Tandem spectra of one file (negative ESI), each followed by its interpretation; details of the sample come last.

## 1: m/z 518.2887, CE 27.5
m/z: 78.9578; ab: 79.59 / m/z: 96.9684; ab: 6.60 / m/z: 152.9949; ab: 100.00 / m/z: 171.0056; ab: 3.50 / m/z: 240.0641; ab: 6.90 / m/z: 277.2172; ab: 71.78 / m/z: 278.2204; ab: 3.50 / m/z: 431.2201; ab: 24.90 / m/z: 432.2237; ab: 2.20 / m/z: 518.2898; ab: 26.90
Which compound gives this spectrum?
Likely formula C25H46NO8P ([M-H]-, ion C25H45NO8P-).

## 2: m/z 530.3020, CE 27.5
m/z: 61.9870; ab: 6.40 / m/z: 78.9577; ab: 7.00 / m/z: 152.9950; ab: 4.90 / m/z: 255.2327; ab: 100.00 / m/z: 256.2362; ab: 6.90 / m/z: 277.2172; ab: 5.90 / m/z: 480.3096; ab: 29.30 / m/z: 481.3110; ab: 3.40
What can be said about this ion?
Probably LPC 16:0, C24H50NO7P, as [M+Cl]-.
Peak assignments: 277.2172 C18H29O2-; 255.2327 C16H31O2-

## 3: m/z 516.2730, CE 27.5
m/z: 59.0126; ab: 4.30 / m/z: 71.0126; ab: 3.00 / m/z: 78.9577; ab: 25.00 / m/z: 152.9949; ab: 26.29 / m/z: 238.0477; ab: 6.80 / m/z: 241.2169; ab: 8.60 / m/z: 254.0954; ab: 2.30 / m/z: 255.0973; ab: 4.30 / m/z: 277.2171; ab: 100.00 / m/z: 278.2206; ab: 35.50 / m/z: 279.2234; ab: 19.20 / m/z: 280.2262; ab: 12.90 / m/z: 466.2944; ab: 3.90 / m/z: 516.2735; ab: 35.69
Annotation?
Likely formula C25H44NO8P ([M-H]-, ion C25H43NO8P-).

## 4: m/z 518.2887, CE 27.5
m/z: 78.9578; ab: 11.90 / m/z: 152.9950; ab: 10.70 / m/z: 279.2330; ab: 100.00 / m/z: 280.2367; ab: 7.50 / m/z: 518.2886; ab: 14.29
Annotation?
Tentatively CCCCCC=CCC=CCCCCCCCC(=O)OCC(O)COP(=O)(O)OCCNC(C)=O or a related isomer (C25H46NO8P, [M-H]-). Likely class: Glycerophospholipids.
Peak assignments: 518.2886 C25H45NO8P- precursor; 279.2330 C18H31O2-
Possible structures for C25H46NO8P [M-H]- (probability): CCCCCC=CCC=CCCCCCCCC(=O)OCC(O)COP(=O)(O)OCCNC(C)=O: 0.42; CCCCCC=CCC=CCCCCCCCC(=O)OC(CO)COP(=O)(O)OCCNC(C)=O (in silico): 0.04; something else: 0.54

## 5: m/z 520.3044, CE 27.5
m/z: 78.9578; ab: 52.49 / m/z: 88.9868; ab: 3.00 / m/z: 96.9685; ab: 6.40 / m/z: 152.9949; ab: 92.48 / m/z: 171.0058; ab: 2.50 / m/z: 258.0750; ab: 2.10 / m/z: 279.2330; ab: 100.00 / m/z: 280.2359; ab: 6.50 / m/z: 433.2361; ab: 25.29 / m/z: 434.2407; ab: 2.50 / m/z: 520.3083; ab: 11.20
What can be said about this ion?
Likely formula C25H48NO8P ([M-H]-, ion C25H47NO8P-).

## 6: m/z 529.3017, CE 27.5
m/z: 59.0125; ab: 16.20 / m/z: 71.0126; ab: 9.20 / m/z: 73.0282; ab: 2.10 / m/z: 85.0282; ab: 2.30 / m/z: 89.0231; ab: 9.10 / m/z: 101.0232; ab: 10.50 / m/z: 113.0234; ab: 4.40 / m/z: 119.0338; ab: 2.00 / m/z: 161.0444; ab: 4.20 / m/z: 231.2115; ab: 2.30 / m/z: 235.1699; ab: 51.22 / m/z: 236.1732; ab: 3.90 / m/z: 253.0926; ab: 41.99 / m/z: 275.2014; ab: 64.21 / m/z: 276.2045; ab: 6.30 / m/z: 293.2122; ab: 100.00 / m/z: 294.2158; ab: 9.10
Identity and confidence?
Composition C27H45O10-; not identified further.

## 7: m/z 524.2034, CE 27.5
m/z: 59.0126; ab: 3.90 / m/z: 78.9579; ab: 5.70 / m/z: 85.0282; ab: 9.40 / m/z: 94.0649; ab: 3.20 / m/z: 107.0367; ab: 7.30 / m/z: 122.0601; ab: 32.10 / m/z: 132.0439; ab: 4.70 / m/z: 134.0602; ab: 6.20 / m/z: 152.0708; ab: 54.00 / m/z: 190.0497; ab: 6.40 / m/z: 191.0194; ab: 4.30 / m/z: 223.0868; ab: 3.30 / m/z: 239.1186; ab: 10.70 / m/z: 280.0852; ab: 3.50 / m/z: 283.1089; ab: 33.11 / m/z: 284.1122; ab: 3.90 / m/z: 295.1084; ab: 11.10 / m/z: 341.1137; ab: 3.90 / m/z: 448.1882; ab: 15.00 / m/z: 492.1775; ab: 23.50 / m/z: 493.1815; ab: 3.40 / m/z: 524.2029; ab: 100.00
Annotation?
Likely formula C27H31N3O8 ([M-H]-, ion C27H30N3O8-).

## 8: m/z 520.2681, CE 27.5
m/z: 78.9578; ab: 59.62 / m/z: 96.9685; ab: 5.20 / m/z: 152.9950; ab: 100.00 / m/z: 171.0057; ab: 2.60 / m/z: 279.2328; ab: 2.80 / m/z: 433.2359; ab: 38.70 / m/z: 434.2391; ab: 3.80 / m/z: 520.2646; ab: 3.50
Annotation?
Tentative composition C24H43NO9P-. This spectrum alone may not be enough to confirm it.

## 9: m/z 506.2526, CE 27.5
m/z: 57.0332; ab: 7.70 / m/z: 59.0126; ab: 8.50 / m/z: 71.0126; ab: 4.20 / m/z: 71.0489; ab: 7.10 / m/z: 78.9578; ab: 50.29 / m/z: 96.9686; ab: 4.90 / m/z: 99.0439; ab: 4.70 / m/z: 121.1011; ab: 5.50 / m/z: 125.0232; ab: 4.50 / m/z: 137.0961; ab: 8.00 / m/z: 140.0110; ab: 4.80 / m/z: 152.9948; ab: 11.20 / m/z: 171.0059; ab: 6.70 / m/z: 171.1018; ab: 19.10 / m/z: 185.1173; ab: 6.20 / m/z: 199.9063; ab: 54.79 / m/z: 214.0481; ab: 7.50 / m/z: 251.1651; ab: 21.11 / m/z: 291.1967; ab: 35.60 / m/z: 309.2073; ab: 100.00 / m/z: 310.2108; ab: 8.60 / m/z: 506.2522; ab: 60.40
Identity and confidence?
A weak lead: LPE 18:3;O2, C23H42NO9P, [M-H]-.
Peak assignments: 506.2522 C23H41NO9P- precursor; 309.2073 C18H29O4- loss of C5H12NO5P; 291.1967 C18H27O3-; 251.1651 C15H23O3-; 171.0059 C3H8O6P-

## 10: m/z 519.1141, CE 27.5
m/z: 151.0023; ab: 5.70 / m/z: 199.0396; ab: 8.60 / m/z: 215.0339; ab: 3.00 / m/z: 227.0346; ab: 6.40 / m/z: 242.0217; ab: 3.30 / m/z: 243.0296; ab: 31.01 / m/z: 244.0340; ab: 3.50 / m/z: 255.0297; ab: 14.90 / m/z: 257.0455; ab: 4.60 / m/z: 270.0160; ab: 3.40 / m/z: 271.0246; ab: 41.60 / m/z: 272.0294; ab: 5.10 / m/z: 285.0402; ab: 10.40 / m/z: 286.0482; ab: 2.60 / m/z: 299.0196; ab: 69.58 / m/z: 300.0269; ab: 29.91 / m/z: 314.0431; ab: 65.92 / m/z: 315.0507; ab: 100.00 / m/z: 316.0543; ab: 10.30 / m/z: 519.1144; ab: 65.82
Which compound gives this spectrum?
Composition C24H23O13-; not identified further. Likely class: Flavonoids.
Peak assignments: 519.1144 C24H23O13- precursor; 314.0431 C16H10O7-•; 257.0455 C14H9O5-; 243.0296 C13H7O5-

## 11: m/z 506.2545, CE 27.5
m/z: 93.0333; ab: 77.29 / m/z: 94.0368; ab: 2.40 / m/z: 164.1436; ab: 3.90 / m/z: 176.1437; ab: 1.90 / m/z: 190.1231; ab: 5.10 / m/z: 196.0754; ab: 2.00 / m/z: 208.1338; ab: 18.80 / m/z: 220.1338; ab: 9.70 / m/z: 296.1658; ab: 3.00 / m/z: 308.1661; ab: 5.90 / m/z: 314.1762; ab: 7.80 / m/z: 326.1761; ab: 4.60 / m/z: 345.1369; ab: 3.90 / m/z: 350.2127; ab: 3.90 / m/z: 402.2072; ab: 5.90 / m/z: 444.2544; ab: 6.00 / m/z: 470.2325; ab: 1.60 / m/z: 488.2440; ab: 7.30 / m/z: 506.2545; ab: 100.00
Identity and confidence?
Likely formula C30H37NO6 ([M-H]-, ion C30H36NO6-).

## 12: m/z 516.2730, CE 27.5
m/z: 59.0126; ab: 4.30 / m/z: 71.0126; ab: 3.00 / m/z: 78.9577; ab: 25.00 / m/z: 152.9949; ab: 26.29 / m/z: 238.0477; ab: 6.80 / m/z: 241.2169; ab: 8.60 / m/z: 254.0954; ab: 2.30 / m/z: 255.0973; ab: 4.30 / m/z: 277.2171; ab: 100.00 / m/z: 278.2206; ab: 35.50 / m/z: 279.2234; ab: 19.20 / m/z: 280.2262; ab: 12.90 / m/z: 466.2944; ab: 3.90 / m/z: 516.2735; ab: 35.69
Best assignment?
Likely formula C25H44NO8P ([M-H]-, ion C25H43NO8P-).

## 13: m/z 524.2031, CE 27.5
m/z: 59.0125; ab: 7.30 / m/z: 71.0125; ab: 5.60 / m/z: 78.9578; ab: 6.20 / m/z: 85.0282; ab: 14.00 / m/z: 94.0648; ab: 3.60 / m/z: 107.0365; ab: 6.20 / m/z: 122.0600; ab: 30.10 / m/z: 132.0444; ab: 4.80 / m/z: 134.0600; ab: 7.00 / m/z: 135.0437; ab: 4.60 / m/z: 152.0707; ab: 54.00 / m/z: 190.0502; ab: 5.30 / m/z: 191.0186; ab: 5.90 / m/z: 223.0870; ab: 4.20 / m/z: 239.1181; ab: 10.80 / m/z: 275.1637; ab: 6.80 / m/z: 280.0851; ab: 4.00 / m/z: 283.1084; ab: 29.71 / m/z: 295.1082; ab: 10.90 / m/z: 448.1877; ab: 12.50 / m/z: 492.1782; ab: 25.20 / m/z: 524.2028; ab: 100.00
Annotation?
Likely formula C27H31N3O8 ([M-H]-, ion C27H30N3O8-).

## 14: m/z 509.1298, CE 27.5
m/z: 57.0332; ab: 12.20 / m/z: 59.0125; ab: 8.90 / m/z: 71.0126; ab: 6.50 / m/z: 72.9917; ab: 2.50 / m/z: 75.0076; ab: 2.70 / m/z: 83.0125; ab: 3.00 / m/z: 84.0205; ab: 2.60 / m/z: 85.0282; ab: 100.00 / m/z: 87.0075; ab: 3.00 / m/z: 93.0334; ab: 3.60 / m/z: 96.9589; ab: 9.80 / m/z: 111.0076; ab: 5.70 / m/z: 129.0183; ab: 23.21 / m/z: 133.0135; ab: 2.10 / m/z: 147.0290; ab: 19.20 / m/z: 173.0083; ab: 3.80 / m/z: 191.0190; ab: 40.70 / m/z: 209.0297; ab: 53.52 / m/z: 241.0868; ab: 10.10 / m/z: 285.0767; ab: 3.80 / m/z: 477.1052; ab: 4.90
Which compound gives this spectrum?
Likely metal adduct ion.

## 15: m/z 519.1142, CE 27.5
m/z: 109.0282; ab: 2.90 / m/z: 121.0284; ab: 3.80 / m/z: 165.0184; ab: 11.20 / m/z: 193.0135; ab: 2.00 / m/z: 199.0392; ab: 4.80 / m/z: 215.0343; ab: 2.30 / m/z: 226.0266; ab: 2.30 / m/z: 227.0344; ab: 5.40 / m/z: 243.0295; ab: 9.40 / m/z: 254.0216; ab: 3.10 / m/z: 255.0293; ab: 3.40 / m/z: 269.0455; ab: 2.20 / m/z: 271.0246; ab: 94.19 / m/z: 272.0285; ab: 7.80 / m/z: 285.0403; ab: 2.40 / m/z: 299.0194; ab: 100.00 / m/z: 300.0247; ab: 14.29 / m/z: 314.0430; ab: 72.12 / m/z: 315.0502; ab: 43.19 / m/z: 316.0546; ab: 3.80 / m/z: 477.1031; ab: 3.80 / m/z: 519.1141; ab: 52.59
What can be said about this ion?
Composition C24H23O13-; not identified further.

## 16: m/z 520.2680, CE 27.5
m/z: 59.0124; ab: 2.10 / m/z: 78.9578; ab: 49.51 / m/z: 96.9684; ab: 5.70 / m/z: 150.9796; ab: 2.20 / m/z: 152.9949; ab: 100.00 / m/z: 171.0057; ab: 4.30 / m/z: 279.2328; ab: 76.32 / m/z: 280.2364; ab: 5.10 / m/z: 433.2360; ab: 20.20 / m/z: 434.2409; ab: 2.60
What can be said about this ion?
Tentative composition C24H43NO9P-. This spectrum alone may not be enough to confirm it.

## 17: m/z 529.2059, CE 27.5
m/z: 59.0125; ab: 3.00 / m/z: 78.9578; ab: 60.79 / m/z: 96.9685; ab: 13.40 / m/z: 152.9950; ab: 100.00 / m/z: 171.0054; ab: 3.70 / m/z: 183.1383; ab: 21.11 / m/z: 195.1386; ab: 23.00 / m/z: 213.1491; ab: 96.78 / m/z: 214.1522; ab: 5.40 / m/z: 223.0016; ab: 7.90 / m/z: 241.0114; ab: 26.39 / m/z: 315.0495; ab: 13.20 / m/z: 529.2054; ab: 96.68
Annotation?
Composition C21H38O13P-; not identified further.

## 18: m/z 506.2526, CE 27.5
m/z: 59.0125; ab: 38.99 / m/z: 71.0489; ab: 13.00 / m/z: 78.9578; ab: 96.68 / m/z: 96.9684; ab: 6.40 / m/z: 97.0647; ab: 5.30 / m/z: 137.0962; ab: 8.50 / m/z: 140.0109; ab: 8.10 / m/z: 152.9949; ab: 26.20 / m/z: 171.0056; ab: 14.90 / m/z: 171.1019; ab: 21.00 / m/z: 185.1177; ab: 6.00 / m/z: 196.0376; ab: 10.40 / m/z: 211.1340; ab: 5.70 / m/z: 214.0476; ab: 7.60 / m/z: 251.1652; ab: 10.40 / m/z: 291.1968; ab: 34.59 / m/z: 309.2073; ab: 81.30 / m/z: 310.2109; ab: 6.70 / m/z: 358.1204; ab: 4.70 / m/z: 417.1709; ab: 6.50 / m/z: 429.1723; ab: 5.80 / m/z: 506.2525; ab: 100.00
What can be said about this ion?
Composition C23H41NO9P-; not identified further.

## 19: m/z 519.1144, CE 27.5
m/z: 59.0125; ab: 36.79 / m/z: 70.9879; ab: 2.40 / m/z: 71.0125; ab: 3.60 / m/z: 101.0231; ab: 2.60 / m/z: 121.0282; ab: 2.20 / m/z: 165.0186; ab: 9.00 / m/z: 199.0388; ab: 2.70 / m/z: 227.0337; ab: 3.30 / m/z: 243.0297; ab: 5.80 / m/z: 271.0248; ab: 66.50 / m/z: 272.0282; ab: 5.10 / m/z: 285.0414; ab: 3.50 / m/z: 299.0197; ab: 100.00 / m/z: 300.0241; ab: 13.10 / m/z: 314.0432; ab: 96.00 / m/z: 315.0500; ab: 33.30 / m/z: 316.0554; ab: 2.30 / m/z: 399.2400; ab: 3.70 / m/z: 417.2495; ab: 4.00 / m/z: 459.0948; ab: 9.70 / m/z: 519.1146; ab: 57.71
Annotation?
Tentatively isorhamnetin 3-(6''-acetylgalactoside), COc1cc(-c2oc3cc(O)cc(O)c3c(=O)c2OC2OC(COC(C)=O)C(O)C(O)C2O)ccc1O or a related isomer (C24H24O13, [M-H]-). Likely class: Flavonoids.
Peak assignments: 519.1146 C24H23O13- precursor; 459.0948 C22H19O11- loss of C2H4O2; 314.0432 C16H10O7-•; 243.0297 C13H7O5-
Possible structures for C24H24O13 [M-H]- (probability): isorhamnetin 3-(6''-acetylgalactoside), COc1cc(-c2oc3cc(O)cc(O)c3c(=O)c2OC2OC(COC(C)=O)C(O)C(O)C2O)ccc1O: 0.19; something else: 0.81

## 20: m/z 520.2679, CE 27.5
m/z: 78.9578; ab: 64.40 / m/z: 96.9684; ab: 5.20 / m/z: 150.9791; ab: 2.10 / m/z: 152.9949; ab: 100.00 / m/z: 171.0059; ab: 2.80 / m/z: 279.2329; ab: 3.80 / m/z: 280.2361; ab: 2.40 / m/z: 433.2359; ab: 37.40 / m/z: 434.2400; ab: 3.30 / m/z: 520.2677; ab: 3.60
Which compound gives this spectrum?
Tentative composition C24H43NO9P-. This spectrum alone may not be enough to confirm it.

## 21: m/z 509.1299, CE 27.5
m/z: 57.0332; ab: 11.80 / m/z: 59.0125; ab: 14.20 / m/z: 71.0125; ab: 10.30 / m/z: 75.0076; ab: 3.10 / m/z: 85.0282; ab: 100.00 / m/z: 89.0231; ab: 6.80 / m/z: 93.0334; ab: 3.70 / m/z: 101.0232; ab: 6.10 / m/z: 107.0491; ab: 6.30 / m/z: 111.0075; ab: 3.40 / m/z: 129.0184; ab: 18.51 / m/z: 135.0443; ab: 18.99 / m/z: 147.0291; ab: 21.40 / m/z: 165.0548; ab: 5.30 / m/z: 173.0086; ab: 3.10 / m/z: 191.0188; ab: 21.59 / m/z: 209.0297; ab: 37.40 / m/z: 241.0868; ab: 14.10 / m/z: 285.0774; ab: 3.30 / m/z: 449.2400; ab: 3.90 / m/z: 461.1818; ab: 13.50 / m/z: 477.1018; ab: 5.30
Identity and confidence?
Likely metal adduct ion.

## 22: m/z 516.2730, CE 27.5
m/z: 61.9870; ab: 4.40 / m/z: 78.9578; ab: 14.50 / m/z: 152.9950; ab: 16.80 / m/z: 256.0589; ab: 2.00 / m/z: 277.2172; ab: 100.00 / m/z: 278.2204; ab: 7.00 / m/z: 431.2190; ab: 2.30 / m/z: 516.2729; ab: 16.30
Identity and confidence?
Likely formula C25H44NO8P ([M-H]-, ion C25H43NO8P-). Likely class: Glycerophospholipids.
Peak assignments: 516.2729 C25H43NO8P- precursor; 277.2172 C18H29O2-
Possible structures for C25H44NO8P [M-H]- (probability): CCC=CCC=CCC=CCCCCCCCC(=O)OCC(O)COP(=O)(O)OCCNC(C)=O: 0.30; something else: 0.70

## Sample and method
Species named by the depositors: Cucurbita moschata
MS platform: Q Exactive
Data set: Reference metabolome of Cucurbita moschata, several tissues, redundant spectra removed
